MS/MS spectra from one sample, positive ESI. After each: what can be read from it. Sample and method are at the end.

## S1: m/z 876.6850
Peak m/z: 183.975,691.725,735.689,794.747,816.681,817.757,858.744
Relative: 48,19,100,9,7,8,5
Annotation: Lipid PC O-44:6 (C52H94NO7P, [M+H]+); chains and positions are not fixed. This scan alone may not settle the call. Estimated probability 0.91. Elutes at 3752 s.
Peaks: 735.689: C50H89NO2+•

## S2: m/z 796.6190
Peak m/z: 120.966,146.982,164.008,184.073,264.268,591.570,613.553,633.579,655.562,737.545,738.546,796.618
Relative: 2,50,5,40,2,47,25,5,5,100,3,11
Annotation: Tentative composition C44H88NNaO7P+. Estimated probability 0.80. Elutes at 3722 s.
Peaks: 146.982: C2H5NaO4P+; 164.008: C2H8NNaO4P+; 737.545: C41H79NaO7P+ (loss of C3H9N); 796.618: C44H88NNaO7P+ precursor

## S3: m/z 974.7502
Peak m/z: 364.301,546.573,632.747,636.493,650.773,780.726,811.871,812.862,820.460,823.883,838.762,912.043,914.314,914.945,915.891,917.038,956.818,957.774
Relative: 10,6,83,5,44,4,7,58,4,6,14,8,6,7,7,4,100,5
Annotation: Tentative composition C54H104NO13+. This scan alone may not settle the call. Elutes at 3745 s.

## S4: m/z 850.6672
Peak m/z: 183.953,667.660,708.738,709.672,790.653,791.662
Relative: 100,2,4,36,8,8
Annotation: Tentative composition C50H93NO7P+. Much of the strong signal is not assigned to this ion. Elutes at 3706 s.

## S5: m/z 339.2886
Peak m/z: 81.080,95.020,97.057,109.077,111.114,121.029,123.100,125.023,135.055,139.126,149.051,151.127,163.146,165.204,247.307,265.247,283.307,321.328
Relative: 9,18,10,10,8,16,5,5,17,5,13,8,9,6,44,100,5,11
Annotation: Tentative composition C21H39O3+. This scan alone may not settle the call. Much of the strong signal is not assigned to this ion. Elutes at 3678 s.

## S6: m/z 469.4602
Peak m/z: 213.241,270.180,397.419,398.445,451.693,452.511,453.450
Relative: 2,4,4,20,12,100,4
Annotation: Tentative composition C30H61O3+. This scan alone may not settle the call. Much of the strong signal is not assigned to this ion. Elutes at 3683 s.

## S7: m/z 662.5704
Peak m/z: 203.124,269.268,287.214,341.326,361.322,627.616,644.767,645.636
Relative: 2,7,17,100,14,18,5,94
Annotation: Tentative composition C41H76NO5+. This ion alone may not settle the call. Much of the strong signal is not assigned to this ion. Elutes at 3706 s.

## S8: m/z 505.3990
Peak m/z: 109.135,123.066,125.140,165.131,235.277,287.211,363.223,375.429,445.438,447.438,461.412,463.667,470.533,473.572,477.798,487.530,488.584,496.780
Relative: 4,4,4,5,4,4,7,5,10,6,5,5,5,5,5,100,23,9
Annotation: Tentative composition C30H53N2O4+. This scan alone may not settle the call. Much of the strong signal is not assigned to this ion. Elutes at 3739 s.

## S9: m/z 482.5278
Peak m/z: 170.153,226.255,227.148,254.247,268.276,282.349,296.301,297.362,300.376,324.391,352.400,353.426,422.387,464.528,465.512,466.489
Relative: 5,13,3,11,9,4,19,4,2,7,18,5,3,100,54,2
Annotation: Composition C32H68NO+; not identified further. This scan alone may not settle the call. Elutes at 3748 s.

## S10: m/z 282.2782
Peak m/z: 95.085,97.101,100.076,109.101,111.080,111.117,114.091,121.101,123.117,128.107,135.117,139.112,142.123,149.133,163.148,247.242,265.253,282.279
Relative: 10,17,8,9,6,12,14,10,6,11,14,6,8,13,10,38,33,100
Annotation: A weak lead: FA 18:1 amide, C18H35NO, [M+H]+. Estimated probability 0.61. Elutes at 3683 s.
Peaks: 95.085: C7H11+ (loss of C11H25NO); 97.101: C7H13+ (loss of C11H23NO); 100.076: C5H10NO+ (loss of C13H26); 109.101: C8H13+ (loss of C10H23NO); 111.080: C7H11O+ (loss of C11H25N); 111.117: C8H15+ (loss of C10H21NO); 114.091: C6H12NO+ (loss of C12H24); 121.101: C9H13+ (loss of C9H23NO); 123.117: C9H15+ (loss of C9H21NO); 128.107: C7H14NO+ (loss of C11H22); 135.117: C10H15+ (loss of C8H21NO); 139.112: C9H15O+ (loss of C9H21N); 142.123: C8H16NO+ (loss of C10H20); 149.133: C11H17+ (loss of C7H19NO); 247.242: C18H31+ (loss of H2O + NH3); 265.253: C18H33O+ (loss of NH3); 282.279: C18H36NO+ precursor

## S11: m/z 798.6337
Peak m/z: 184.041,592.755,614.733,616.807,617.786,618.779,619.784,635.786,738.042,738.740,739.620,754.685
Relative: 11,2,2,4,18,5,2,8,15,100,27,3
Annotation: Tentative composition C46H89NO7P+. This scan alone may not settle the call. Much of the strong signal is not assigned to this ion. Elutes at 3694 s.

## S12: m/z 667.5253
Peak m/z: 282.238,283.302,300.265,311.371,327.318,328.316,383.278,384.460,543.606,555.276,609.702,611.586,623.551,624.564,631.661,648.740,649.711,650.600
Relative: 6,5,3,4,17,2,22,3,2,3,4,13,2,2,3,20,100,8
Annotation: Composition C41H72NaO5+; not identified further. This scan alone may not settle the call. Elutes at 3716 s.

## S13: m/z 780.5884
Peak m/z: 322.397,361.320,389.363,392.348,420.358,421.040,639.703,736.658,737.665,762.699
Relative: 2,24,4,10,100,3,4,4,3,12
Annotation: Composition C45H83NO7P+; not identified further. Likely class: Glycerophospholipids. This scan alone may not settle the call. Estimated probability 0.98. Elutes at 3692 s.
Peaks: 389.363: C23H49O4+; 420.358: C23H51NO3P+

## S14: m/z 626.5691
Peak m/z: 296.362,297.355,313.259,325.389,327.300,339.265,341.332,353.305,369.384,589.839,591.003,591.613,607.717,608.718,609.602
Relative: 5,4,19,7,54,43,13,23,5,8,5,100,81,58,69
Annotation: Tentative composition C38H76NO5+. This scan alone may not settle the call. Much of the strong signal is not assigned to this ion. Elutes at 3749 s.

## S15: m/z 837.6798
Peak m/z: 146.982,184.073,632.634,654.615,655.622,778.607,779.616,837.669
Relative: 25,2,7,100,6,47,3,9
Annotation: Probably SM 42:1;O2, C47H95N2O6P, as [M+Na]+. Estimated probability 0.82. Elutes at 3710 s.
Peaks: 146.982: C2H5NaO4P+; 632.634: C42H82NO2+; 654.615: C42H81NNaO2+ (loss of C5H14NO4P); 778.607: C44H86NNaO6P+ (loss of C3H9N)

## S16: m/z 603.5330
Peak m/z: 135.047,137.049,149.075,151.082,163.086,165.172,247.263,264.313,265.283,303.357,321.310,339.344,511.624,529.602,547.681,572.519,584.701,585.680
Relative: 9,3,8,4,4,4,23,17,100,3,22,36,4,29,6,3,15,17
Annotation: Tentative composition C39H71O4+. Much of the strong signal is not assigned to this ion. Elutes at 3695 s.

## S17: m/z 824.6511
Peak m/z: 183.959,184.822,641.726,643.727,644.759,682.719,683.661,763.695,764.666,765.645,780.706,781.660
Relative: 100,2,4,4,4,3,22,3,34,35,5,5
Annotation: Tentative composition C48H91NO7P+. This scan alone may not settle the call. Elutes at 3699 s.

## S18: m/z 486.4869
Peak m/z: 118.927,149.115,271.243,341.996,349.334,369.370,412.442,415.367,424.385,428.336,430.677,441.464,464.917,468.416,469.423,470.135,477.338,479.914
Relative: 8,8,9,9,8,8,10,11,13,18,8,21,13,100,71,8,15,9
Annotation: Tentative composition C30H64NO3+. Much of the strong signal is not assigned to this ion. Elutes at 3681 s.

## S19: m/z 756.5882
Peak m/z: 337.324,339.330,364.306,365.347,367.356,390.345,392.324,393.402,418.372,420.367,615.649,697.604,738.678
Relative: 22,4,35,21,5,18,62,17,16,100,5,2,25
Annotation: Tentative composition C43H83NO7P+. This scan alone may not settle the call. Elutes at 3693 s.

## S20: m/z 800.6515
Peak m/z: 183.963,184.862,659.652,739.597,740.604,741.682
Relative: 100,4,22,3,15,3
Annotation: Tentative composition C46H91NO7P+. This scan alone may not settle the call. Elutes at 3686 s.

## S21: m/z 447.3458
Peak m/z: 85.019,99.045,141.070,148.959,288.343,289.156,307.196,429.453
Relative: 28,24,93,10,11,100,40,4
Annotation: Tentative composition C28H47O4+. Much of the strong signal is not assigned to this ion. Elutes at 3742 s.

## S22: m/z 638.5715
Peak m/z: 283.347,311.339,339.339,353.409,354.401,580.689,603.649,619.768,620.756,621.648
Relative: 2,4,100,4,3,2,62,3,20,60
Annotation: Composition C39H76NO5+; not identified further. This scan alone may not settle the call. Much of the strong signal is not assigned to this ion. Elutes at 3689 s.

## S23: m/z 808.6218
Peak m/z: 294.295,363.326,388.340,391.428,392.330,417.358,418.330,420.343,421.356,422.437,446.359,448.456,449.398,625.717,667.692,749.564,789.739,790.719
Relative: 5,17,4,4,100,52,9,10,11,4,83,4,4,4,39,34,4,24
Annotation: Composition C47H87NO7P+; not identified further. This scan alone may not settle the call. Elutes at 3736 s.

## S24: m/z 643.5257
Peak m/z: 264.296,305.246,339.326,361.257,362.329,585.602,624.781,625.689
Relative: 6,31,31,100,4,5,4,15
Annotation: Composition C39H72NaO5+; not identified further. This ion alone may not settle the call. Elutes at 3702 s.

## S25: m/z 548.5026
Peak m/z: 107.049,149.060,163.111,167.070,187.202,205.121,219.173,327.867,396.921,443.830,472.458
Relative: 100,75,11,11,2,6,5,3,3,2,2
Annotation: [M+NH4]+ of C35H62O3; probably Irganox 1076, CCCCCCCCCCCCCCCCCCOC(=O)CCc1cc(C(C)(C)C)c(O)c(C(C)(C)C)c1 or a near isomer. Estimated probability 0.81. Elutes at 3734 s.
Peaks: 107.049: C7H7O+; 149.060: C9H9O2+; 163.111: C11H15O+; 167.070: C9H11O3+; 205.121: C13H17O2+
Possible structures for C35H62O3 [M+NH4]+ (probability): 81% Irganox 1076, CCCCCCCCCCCCCCCCCCOC(=O)CCc1cc(C(C)(C)C)c(O)c(C(C)(C)C)c1; 19% something else

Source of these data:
Organism: Homo sapiens
Acquired on: LTQ Orbitrap Velos
Preparation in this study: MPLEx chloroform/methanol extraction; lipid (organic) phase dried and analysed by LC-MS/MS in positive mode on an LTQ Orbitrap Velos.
Method: lipidomics, positive mode
Treatment: mock infection
Material: Calu-3 2B4 cells
Time: 24 hours
Study: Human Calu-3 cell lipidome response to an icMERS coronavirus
